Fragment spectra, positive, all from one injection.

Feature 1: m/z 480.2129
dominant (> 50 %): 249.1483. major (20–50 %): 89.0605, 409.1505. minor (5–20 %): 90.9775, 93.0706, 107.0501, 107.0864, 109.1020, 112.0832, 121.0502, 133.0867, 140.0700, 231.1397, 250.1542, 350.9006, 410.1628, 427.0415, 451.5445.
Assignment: By mass alone: 133.0867 C6H13O3+, 109.1020 C8H13+, 107.0864 C8H11+, 107.0501 C7H7O+, 93.0706 C7H9+, 89.0605 C4H9O2+. Often a marker: 89.0605 (polyethylene glycol unit); isomers are possible. Ranked ion formulas (unconfirmed): C26H30N3O6+, score 0.09. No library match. tR 3.2 min.

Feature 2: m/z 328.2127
dominant (> 50 %): 328.2116 [C17H30NO5+ precursor]. major (20–50 %): 268.1905 [C15H26NO3+ loss of C2H4O2]. minor (5–20 %): 96.0445 [C5H6NO+], 280.1542 [C15H22NO4+ loss of C2H8O], 310.2007 [C17H28NO4+ loss of H2O]. trace (≤ 5 %): 95.0863 [C7H11+], 121.1023 [C9H13+], 143.0955, 145.1028, 149.0982, 163.1139, 181.1238, 191.1094, 241.1466 [C16H19NO+•], 248.1283 [C14H18NO3+ loss of C3H12O2], 266.1431, 269.1973, 278.1790, 296.1907, 310.1684, 311.2094 [C17H29NO4+•], 312.1854.
Assignment: Ion formula C17H30NO5+; adduct and structure open. This scan alone may not settle the call. Confidence 0.92. tR 3.2 min.

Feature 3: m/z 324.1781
dominant (> 50 %): 306.1671 [C15H25NNaO4+ loss of H2O], 324.1779 [C15H27NNaO5+ precursor]. minor (5–20 %): 166.0500 [C8H8NO3+], 248.1279, 263.1254 [C13H20NaO4+ loss of C2H7NO], 307.1702, 308.1533. trace (≤ 5 %): 132.0456, 151.0885, 160.0406, 167.0544, 202.1255, 220.1367, 230.1179, 258.1164, 262.1475, 266.1394, 276.1270, 279.1346, 280.1548, 292.2175, 306.1181.
Assignment: Ion C15H27NNaO5+, likely [M+Na]+ of C15H27NO5; structure open. Confidence 0.70. tR 3.2 min.

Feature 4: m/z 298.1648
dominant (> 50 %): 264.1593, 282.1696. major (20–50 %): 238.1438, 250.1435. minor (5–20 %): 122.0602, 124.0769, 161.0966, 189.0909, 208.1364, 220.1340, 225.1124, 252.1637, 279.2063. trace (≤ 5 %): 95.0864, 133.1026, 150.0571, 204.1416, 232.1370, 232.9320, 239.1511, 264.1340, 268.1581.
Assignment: Ion formula C15H24NO5+; adduct and structure open. tR 3.2 min.

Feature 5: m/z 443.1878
dominant (> 50 %): 281.1354 [C13H22NaO5+]. major (20–50 %): 140.0699, 232.0707, 443.1857 [C19H32NaO10+ precursor]. minor (5–20 %): 134.0459, 184.0752, 232.9299, 270.2102, 281.1066, 282.1425. trace (≤ 5 %): 83.0864, 84.0453, 123.1183, 126.0672, 177.1600, 184.0612, 264.1110, 298.1577, 369.6889, 397.1097, 410.1659, 411.1674.
Assignment: Ion C19H32NaO10+, likely [M+Na]+ of C19H32O10; structure open. This scan alone may not settle the call. Confidence 0.89. tR 3.2 min.

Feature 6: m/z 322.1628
dominant (> 50 %): 322.1623 [C15H25NNaO5+ precursor]. major (20–50 %): 304.1513 [C15H23NNaO4+ loss of H2O], 306.1669. minor (5–20 %): 305.1547. trace (≤ 5 %): 166.0521, 232.9310, 274.1457, 278.2120, 304.1017, 306.1348.
Assignment: Tentative composition C15H25NNaO5+. Confidence 0.51. tR 3.2 min.

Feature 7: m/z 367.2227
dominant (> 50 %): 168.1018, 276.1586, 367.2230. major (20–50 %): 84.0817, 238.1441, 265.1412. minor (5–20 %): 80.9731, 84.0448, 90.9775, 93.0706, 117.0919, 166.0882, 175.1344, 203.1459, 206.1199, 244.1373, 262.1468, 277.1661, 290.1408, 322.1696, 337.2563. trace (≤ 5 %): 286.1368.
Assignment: Mass differences fit C3H9NO2 to 276.1586. By mass alone: 117.0919 C6H13O2+, 93.0706 C7H9+, 84.0817 C5H10N+, 84.0448 C4H6NO+. Often a marker: 84.0817 (lysine or pipecolate immonium); isomers are possible. No formula scored well. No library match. tR 3.2 min.

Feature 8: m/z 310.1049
dominant (> 50 %): 176.0319 [C7H7NNaO3+]. major (20–50 %): 310.1044 [C16H17NNaO4+ precursor]. minor (5–20 %): 123.0432 [C7H7O2+], 135.0823, 137.0592 [C8H9O2+], 177.0381, 181.0869 [C10H13O3+], 288.9272. trace (≤ 5 %): 79.0550, 81.0706 [C6H9+], 84.9605, 93.0702, 95.0862, 97.0655, 105.0705 [C8H9+], 151.0877, 237.1116, 271.7197, 278.0811, 286.9394, 293.2257, 294.2074.
Assignment: Ion C16H17NNaO4+, likely [M+Na]+ of C16H17NO4; structure open. Confidence 0.83. tR 3.2 min.

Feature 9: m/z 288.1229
dominant (> 50 %): 135.0805 [C9H11O+], 154.0500 [C7H8NO3+]. major (20–50 %): 90.9768. minor (5–20 %): 103.0544 [C8H7+], 105.0700 [C8H9+], 117.0699 [C9H9+], 126.0552 [C6H8NO2+], 136.0840, 155.0537, 220.9346, 244.1244, 259.1440. trace (≤ 5 %): 84.9605, 93.0707, 124.0875, 153.0204, 163.0413, 202.1095, 214.1246, 242.1212, 248.9032, 260.1488.
Assignment: Ion C16H18NO4+, likely [M+H]+ of C16H17NO4; structure open. Confidence 0.87. tR 3.2 min.

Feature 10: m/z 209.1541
dominant (> 50 %): 109.0649 [C7H9O+]. major (20–50 %): 135.0805 [C9H11O+ loss of C4H10O], 191.1431 [C13H19O+ loss of H2O]. minor (5–20 %): 84.9599, 107.0856 [C8H11+], 109.1013 [C8H13+], 110.0682, 123.0804 [C8H11O+ loss of C5H10O], 131.0856 [C10H11+ loss of C3H10O2], 173.1326 [C13H17+ loss of 2 H2O], 209.1535 [C13H21O2+ precursor]. trace (≤ 5 %): 95.0491, 95.0856 [C7H11+], 102.9704, 105.0700, 121.1013, 133.1012, 136.0840, 143.9969, 149.0963, 153.0909 [C9H13O2+ loss of C4H8], 192.1466.
Assignment: Ion C13H21O2+, likely [M+H]+ of C13H20O2; structure open. Confidence 0.85. tR 3.2 min.

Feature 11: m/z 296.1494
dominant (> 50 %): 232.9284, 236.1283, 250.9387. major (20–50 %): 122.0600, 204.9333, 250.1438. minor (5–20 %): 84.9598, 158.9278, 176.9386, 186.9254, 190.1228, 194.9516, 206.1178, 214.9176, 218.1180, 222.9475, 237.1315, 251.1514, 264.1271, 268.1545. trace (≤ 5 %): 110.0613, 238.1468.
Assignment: Ion C15H22NO5+, likely [M+H]+ of C15H21NO5; structure open. Some main peaks are unassigned, so the spectrum may be mixed. tR 3.2 min.

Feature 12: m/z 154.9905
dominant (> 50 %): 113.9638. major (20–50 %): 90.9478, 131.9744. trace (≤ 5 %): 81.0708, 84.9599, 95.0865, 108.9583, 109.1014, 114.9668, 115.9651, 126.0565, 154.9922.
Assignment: Likely inorganic or metal-containing ion. Confidence 0.80. tR 3.2 min.

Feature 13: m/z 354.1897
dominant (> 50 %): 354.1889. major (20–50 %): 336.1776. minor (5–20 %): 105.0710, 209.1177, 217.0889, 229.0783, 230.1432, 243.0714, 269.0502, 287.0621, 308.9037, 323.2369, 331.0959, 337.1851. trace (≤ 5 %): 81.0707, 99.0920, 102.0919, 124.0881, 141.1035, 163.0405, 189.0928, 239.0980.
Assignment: Mass differences fit H2O to 336.1776. By mass alone: 102.0919 C5H12NO+, 99.0920 C5H11N2+, 81.0707 C6H9+. No formula scored well. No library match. tR 3.3 min.

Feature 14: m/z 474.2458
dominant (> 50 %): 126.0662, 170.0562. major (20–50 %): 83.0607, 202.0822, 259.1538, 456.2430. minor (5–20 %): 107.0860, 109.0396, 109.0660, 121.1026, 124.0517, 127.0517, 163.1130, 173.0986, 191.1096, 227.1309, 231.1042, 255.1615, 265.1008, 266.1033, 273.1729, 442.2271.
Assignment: By mass alone: 109.0396 C5H5N2O+, 107.0860 C8H11+, 83.0607 C4H7N2+. No formula scored well. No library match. tR 3.3 min.

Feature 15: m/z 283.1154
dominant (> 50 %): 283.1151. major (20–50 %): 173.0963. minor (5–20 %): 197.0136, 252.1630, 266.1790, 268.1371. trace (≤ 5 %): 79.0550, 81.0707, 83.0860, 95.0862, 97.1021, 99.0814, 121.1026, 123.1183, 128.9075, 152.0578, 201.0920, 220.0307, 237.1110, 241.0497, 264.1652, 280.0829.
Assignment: Mass differences fit CH2O2 to 237.1110. By mass alone: 99.0814 C6H11O+, 97.1021 C7H13+, 95.0862 C7H11+, 83.0860 C6H11+, 81.0707 C6H9+, 79.0550 C6H7+. No formula scored well. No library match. tR 3.3 min.

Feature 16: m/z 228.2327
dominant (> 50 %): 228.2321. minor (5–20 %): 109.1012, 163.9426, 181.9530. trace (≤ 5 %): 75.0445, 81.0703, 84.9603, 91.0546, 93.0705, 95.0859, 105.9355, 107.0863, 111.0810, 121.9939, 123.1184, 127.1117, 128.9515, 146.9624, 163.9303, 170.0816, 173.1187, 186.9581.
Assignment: Tentative composition C14H30NO+. tR 3.3 min.

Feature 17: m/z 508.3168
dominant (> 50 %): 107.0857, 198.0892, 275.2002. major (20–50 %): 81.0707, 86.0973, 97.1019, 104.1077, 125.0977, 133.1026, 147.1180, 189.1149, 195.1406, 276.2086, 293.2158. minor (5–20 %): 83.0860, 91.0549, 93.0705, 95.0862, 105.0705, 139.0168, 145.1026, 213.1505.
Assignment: By mass alone: 107.0857 C8H11+, 105.0705 C8H9+, 104.1077 C5H14NO+, 97.1019 C7H13+, 95.0862 C7H11+, 93.0705 C7H9+, 91.0549 C7H7+, 86.0973 C5H12N+, 83.0860 C6H11+, 81.0707 C6H9+. Often a marker: 104.1077 (choline), 86.0973 (leucine or isoleucine immonium); isomers are possible. No formula scored well. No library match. tR 3.3 min.

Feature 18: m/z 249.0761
dominant (> 50 %): 221.0812 [C12H13O4+ loss of CO], 249.0754 [C13H13O5+ precursor]. minor (5–20 %): 87.0449 [C4H7O2+], 175.0772, 179.0727, 221.1208, 222.0877. trace (≤ 5 %): 84.9604, 123.0816, 124.0877, 125.0912, 147.0813 [C10H11O+], 151.0763 [C9H11O2+ loss of C4H2O3], 161.0605 [C10H9O2+ loss of C3H4O3], 164.0368, 173.0991, 187.0781, 202.1243, 203.0746, 205.0882, 219.1043, 232.1344.
Assignment: Tentative composition C13H13O5+. Confidence 0.59. tR 3.3 min.

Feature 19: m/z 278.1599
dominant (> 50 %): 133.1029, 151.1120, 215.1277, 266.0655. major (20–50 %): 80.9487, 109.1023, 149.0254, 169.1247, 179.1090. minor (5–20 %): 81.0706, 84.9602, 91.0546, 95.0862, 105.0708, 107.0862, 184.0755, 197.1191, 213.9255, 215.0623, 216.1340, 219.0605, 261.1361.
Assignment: Ion C12H24NO6+, likely [M+NH4]+ of C12H20O6; structure open. tR 3.3 min.

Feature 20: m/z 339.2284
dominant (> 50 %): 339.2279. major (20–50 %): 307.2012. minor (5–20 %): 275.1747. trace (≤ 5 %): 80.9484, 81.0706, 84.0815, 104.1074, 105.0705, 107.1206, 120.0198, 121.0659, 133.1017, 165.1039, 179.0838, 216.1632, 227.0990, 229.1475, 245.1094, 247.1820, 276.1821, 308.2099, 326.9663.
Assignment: Tentative composition C21H32NaO2+. Another ion of the same compound would help confirm this. tR 3.3 min.

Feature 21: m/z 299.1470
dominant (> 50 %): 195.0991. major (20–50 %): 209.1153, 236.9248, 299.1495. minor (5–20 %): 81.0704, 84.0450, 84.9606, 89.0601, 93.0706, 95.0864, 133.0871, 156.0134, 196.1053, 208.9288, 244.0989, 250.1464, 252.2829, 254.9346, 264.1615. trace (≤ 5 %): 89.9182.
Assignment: By mass alone: 95.0864 C7H11+, 93.0706 C7H9+, 89.0601 C4H9O2+, 84.0450 C4H6NO+, 81.0704 C6H9+. No formula scored well. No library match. tR 3.3 min.

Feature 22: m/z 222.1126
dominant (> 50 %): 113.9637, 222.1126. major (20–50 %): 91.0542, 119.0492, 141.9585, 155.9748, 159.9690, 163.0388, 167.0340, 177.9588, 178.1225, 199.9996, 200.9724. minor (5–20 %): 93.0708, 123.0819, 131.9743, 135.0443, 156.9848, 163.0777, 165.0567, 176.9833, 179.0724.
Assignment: Tentative composition C12H16NO3+. Some main peaks are unassigned, so the spectrum may be mixed. tR 3.3 min.

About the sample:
Organism: Zea mays with Bacillus subtilis
Mass spectrometer: Q-Exactive
Preparation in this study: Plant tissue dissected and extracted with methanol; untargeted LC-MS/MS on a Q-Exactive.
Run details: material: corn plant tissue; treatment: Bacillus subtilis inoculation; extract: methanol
Study: Corn-Bacillus Interaction V
Keywords: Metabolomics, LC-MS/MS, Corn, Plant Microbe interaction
